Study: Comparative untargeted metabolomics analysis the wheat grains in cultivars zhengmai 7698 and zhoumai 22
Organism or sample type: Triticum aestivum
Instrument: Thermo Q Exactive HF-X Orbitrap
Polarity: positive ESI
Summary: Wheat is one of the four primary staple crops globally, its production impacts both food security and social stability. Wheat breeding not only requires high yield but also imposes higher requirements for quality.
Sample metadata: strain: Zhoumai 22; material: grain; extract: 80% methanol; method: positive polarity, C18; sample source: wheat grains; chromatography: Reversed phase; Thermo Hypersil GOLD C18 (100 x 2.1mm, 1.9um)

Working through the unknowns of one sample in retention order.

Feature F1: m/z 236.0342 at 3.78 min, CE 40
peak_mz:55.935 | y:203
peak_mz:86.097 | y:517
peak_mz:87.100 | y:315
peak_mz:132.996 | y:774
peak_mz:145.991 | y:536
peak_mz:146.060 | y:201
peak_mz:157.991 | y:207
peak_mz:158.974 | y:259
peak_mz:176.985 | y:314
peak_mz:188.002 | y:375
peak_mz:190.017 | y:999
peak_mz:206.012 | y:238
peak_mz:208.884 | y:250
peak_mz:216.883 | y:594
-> Likely iron adduct ion: FeC8H15NO2Na+. The spectrum may be mixed.

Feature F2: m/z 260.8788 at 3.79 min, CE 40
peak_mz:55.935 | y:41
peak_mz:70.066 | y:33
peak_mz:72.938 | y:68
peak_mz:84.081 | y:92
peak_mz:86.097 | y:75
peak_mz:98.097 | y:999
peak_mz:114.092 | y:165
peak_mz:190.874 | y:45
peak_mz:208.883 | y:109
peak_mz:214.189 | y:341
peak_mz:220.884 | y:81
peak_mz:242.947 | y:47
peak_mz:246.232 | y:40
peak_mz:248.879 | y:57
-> No formula scored well. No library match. The spectrum may be mixed.

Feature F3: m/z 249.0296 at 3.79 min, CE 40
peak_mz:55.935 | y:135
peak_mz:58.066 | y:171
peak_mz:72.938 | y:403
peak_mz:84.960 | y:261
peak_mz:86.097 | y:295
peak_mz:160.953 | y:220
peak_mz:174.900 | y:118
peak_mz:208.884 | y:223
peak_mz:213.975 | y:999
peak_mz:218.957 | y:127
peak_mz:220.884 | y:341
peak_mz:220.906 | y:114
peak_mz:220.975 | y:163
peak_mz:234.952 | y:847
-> Likely inorganic or metal-containing ion. The spectrum may be mixed.

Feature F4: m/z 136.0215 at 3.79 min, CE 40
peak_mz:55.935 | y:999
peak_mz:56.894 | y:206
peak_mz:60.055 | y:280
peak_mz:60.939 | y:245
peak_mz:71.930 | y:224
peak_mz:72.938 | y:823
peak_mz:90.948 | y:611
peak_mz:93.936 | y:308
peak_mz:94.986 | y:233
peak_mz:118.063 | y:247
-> Likely inorganic or metal-containing ion. The spectrum may be mixed.

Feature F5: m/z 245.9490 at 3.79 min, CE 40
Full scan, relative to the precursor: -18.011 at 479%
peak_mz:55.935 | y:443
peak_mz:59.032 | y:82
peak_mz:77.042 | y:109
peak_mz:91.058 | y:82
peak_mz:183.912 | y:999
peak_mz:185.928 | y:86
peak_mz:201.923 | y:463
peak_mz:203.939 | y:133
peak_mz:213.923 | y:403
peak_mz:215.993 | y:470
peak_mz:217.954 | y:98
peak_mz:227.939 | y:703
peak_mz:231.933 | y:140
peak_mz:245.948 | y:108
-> Likely inorganic or metal-containing ion.

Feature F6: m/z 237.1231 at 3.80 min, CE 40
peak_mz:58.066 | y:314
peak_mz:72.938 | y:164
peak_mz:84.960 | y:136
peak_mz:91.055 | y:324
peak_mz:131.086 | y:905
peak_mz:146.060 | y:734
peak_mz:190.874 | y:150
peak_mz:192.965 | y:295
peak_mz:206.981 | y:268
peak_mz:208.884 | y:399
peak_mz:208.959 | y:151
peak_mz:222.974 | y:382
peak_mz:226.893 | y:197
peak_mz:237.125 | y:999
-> Neutral losses: C3H9NO2 to 146.060. Low-mass fragments fit 131.086 C10H11+, 91.055 C7H7+, 58.066 C3H8N+. Often a marker: 91.055 (benzyl or tropylium); isomers are possible. No formula scored well. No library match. The spectrum may be mixed.

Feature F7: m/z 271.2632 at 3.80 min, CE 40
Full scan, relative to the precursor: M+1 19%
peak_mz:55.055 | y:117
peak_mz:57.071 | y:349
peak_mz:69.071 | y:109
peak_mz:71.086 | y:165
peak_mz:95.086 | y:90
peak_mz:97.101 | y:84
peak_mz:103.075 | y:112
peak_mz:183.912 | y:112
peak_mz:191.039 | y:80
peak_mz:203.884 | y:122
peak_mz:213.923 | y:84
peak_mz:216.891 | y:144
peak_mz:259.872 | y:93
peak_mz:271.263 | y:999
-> C17H35O2+; most likely C17H34O2 as [M+H]+. No structure assigned.

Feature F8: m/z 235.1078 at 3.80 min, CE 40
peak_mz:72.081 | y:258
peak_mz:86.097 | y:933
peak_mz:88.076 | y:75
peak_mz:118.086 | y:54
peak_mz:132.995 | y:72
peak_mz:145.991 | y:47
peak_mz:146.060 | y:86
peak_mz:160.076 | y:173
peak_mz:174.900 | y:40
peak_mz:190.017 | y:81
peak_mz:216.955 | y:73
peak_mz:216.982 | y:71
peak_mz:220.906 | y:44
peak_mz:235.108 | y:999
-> C12H15N2O3+; most likely C12H14N2O3 as [M+H]+. No structure assigned. The spectrum may be mixed.

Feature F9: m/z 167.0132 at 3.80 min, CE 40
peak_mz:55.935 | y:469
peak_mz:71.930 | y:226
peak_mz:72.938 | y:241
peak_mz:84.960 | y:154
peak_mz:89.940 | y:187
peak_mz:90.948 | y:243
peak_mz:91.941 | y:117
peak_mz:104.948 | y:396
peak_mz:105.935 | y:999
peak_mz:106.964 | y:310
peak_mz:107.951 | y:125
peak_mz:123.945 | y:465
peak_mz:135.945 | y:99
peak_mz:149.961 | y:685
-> Likely inorganic or metal-containing ion. The spectrum may be mixed.

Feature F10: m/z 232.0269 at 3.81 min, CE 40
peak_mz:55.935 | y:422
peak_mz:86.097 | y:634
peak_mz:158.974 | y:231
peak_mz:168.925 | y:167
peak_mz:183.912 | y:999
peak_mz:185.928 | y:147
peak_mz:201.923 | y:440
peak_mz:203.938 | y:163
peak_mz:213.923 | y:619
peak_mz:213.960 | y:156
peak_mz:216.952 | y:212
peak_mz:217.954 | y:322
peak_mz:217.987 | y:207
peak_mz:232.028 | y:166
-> Likely inorganic or metal-containing ion. The spectrum may be mixed.

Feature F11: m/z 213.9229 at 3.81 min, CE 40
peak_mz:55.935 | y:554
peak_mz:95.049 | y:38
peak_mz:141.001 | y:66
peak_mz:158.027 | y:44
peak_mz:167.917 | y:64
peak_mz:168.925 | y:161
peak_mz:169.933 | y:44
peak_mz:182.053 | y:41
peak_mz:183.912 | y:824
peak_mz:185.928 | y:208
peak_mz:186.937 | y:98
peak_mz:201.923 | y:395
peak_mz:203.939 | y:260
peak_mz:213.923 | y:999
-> Likely inorganic or metal-containing ion.

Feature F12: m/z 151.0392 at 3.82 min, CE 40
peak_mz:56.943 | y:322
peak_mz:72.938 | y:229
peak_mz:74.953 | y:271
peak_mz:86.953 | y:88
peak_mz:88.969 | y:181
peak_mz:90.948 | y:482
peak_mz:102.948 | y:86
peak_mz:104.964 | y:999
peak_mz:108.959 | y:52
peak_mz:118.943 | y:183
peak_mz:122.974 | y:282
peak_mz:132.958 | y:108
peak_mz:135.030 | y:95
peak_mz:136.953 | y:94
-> Likely inorganic or metal-containing ion. The spectrum may be mixed.

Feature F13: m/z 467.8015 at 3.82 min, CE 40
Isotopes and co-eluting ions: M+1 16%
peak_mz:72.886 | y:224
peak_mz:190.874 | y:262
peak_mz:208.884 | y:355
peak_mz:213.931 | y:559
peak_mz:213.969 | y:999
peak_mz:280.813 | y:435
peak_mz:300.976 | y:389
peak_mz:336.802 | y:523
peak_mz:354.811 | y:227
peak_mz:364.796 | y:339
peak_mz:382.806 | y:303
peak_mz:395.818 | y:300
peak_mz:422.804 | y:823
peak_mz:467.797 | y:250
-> Likely inorganic or metal-containing ion.

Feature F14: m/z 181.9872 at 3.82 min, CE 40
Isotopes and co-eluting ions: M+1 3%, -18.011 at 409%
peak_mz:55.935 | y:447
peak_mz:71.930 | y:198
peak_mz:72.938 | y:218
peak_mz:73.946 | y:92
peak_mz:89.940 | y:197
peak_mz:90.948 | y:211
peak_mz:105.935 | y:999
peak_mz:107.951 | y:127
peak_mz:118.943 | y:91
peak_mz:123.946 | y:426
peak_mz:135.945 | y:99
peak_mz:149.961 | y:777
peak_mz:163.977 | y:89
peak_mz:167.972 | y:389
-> Likely inorganic or metal-containing ion.

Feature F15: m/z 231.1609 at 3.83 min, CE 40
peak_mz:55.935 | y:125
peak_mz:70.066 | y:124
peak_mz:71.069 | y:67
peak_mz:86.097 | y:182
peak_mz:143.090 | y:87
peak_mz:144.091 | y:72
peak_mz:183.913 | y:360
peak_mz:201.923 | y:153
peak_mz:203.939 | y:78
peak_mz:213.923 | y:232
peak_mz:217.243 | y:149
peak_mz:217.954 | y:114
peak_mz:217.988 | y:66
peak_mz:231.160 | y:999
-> Low-mass fragments fit 86.097 C5H12N+, 70.066 C4H8N+. Often a marker: 86.097 (leucine or isoleucine immonium), 70.066 (proline immonium); isomers are possible. No formula scored well. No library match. The spectrum may be mixed.

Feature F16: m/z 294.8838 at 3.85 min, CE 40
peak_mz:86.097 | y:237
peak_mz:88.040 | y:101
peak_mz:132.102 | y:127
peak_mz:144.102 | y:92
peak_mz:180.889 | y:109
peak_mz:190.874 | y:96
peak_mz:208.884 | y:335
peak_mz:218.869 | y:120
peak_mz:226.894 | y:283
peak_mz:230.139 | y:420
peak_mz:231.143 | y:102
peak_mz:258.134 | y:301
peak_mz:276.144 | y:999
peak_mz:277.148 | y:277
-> Likely iron adduct ion: Fe2C4H7O8+. The spectrum may be mixed.

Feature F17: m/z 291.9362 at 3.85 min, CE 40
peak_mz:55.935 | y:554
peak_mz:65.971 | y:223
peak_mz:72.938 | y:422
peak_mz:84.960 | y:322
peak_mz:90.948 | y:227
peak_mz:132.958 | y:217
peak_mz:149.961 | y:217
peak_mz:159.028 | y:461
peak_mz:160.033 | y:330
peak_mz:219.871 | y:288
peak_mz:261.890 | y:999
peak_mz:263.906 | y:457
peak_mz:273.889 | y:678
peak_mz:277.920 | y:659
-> Likely inorganic or metal-containing ion. The spectrum may be mixed.

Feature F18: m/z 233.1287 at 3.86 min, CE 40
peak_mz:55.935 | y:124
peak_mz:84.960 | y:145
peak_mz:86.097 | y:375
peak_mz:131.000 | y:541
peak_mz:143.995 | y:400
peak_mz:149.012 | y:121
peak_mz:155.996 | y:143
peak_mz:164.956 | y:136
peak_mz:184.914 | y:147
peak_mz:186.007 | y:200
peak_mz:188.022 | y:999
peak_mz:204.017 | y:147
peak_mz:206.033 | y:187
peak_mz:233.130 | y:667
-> Low-mass fragments fit 86.097 C5H12N+. Often a marker: 86.097 (leucine or isoleucine immonium); isomers are possible. No formula scored well. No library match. The spectrum may be mixed.

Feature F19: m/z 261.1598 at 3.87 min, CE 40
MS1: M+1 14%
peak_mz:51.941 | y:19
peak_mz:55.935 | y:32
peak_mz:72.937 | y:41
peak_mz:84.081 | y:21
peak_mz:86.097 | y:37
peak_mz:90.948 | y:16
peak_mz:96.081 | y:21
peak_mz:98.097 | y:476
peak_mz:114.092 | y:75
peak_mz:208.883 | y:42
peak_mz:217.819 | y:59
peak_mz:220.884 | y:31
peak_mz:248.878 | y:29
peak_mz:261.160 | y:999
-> Low-mass fragments fit 114.092 C6H12NO+, 98.097 C6H12N+, 86.097 C5H12N+. Tentative formulas, best first: C15H21N2O2+, score 0.47. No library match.

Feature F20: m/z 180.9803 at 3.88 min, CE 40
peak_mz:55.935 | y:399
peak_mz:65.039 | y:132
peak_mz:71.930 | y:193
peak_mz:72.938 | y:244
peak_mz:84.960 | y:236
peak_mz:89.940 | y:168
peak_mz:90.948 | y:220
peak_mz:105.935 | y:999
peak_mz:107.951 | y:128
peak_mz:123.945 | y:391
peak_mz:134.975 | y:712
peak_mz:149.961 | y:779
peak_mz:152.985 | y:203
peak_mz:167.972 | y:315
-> Likely inorganic or metal-containing ion. The spectrum may be mixed.

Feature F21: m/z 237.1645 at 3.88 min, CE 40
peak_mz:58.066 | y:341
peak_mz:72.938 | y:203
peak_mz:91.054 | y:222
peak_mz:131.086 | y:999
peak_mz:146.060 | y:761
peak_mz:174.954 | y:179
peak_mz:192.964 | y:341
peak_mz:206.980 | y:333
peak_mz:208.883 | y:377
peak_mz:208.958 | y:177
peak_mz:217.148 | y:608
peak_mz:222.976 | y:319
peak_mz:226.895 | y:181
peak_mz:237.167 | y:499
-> Low-mass fragments fit 131.086 C10H11+, 91.054 C7H7+, 58.066 C3H8N+. Often a marker: 91.054 (benzyl or tropylium); isomers are possible. No formula scored well. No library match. The spectrum may be mixed.

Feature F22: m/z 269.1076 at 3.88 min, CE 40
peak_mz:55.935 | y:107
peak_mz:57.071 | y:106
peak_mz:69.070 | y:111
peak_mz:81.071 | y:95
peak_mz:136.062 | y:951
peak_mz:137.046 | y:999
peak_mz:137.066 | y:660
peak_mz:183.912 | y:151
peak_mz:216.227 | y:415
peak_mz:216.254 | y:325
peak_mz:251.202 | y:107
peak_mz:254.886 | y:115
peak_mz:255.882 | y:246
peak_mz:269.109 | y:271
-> Tentatively Adenosine, Nc1ncnc2c1ncn2C1OC(CO)C(O)C1O or a related isomer (C10H13N5O4, [M+H]+). The selected precursor is its M+1 isotope peak. The spectrum may be mixed.

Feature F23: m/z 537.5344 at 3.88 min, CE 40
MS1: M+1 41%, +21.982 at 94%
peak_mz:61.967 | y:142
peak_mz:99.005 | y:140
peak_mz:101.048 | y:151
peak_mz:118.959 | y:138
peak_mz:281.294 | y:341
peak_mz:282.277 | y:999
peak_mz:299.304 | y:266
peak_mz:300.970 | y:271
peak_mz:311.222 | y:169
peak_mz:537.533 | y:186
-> Tentative composition C34H69N2O2+. This scan alone may not settle the call.

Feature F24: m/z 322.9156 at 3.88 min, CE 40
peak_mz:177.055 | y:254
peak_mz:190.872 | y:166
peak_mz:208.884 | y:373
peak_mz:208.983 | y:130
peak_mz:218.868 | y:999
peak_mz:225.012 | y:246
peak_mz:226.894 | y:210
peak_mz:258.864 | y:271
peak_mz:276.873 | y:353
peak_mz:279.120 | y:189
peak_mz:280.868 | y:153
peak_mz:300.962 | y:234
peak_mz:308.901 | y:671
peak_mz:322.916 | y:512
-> Likely inorganic or metal-containing ion. The spectrum may be mixed.

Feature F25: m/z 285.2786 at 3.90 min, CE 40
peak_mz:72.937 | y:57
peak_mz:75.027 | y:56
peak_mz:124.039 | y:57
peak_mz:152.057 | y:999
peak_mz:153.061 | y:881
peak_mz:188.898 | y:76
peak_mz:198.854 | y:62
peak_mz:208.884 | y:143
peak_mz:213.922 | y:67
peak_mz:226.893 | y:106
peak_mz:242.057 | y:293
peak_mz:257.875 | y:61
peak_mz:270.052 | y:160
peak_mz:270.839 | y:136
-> No formula scored well. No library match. The spectrum may be mixed.

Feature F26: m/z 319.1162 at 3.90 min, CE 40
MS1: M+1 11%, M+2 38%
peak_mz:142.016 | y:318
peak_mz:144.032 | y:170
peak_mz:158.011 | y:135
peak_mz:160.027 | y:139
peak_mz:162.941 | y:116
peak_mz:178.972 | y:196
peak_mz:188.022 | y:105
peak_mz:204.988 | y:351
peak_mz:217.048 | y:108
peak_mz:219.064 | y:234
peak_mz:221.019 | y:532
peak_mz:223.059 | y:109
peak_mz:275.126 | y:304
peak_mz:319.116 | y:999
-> Neutral losses: CO2 to 275.126. Tentative formulas, best first: C11H20N4O5P+, score 0.17. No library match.

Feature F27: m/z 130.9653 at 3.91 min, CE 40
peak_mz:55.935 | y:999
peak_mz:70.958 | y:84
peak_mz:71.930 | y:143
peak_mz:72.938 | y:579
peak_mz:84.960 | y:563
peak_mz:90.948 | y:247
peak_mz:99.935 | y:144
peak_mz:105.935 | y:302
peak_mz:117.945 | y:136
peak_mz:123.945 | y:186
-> Likely inorganic or metal-containing ion. The spectrum may be mixed.

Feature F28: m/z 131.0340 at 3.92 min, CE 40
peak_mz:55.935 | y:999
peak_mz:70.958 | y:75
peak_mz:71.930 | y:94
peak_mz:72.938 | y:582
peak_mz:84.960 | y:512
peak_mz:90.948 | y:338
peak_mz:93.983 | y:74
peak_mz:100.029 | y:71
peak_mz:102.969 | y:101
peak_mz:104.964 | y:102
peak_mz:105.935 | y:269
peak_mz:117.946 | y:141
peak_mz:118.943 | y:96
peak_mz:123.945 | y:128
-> Likely inorganic or metal-containing ion. The spectrum may be mixed.

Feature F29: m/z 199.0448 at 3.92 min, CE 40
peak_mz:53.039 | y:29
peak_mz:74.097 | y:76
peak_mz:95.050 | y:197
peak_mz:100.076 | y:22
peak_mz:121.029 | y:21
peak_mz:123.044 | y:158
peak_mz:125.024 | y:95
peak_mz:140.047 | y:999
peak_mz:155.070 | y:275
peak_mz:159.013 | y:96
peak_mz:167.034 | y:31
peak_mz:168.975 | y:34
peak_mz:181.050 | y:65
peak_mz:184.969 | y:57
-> No formula scored well. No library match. The spectrum may be mixed.
